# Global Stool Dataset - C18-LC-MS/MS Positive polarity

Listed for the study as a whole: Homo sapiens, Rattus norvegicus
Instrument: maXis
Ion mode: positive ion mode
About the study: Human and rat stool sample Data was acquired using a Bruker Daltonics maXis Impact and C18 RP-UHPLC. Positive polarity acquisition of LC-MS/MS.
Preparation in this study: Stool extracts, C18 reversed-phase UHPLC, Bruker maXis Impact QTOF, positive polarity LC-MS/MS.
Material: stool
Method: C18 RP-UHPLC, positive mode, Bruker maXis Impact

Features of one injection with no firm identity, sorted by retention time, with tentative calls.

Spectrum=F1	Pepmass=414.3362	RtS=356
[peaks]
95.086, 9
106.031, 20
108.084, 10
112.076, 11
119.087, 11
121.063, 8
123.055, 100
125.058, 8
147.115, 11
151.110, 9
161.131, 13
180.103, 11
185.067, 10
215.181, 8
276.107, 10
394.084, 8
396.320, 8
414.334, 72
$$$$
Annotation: Best ion formula, uncertain: C27H44NO2+. Some main peaks are unassigned, so the spectrum may be mixed.

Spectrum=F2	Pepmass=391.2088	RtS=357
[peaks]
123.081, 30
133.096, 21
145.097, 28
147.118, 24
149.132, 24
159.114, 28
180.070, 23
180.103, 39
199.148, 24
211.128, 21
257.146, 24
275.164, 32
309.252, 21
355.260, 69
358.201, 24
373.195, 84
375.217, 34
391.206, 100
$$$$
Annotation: Precursor loses H2O to 373.195. Best ion formula, uncertain: C20H32NaO6+.

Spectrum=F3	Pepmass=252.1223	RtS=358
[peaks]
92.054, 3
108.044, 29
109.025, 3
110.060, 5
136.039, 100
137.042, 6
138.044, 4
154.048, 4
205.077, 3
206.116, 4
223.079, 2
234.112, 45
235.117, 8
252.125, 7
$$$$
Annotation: Precursor loses H2O to 234.112. C13H18NO4+; most likely C13H17NO4 as [M+H]+. No structure assigned. Class: Benzene and substituted derivatives. Estimated probability 0.98.
Possible structures for C13H17NO4 [M+H]+ (probability): 2-hydroxy-5-(3-methylpentanoylamino)benzoic acid, CCC(C)CC(=O)Nc1ccc(O)c(C(=O)O)c1 18%; 5-(hexanoylamino)-2-hydroxybenzoic acid, CCCCCC(=O)Nc1ccc(O)c(C(=O)O)c1 14%; none of these 68%

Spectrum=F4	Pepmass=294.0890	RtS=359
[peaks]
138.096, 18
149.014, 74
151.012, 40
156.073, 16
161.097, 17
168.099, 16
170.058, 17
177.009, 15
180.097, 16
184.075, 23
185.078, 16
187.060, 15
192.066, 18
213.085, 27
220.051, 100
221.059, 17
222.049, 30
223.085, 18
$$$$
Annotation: No confident match or formula.

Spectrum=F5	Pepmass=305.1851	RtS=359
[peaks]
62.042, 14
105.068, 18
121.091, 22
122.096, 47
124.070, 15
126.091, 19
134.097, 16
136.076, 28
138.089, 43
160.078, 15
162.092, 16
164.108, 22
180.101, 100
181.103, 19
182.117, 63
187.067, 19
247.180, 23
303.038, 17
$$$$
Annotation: Low-mass fragments fit 136.076 C8H10NO+, 134.097 C9H12N+, 122.096 C8H12N+. Possible markers: 136.076 (tyrosine immonium). Formula candidates: C17H25N2O3+ (48% of fragment height).

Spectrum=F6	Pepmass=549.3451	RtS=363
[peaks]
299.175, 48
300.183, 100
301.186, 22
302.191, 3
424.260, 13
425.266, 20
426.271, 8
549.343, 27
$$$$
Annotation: C32H45N4O4+; most likely C32H44N4O4 as [M+H]+. No structure assigned. Class: Tetrapyrroles and derivatives. This scan alone may not settle the call. Estimated probability 0.87.

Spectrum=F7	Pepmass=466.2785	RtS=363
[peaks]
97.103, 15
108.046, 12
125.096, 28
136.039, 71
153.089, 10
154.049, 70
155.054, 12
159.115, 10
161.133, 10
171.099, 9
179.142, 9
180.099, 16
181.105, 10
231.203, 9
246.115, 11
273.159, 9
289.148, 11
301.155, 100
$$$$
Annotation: C25H40NO7+; most likely C25H39NO7 as [M+H]+. No structure assigned. This scan alone may not settle the call. Estimated probability 0.75.

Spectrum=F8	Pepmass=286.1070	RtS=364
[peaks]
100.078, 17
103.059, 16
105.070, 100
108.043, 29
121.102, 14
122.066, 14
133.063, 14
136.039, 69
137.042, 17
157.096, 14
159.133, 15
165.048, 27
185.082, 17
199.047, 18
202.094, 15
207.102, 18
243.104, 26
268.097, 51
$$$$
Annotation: Precursor loses H2O to 268.097. C16H16NO4+; most likely C16H15NO4 as [M+H]+. No structure assigned.
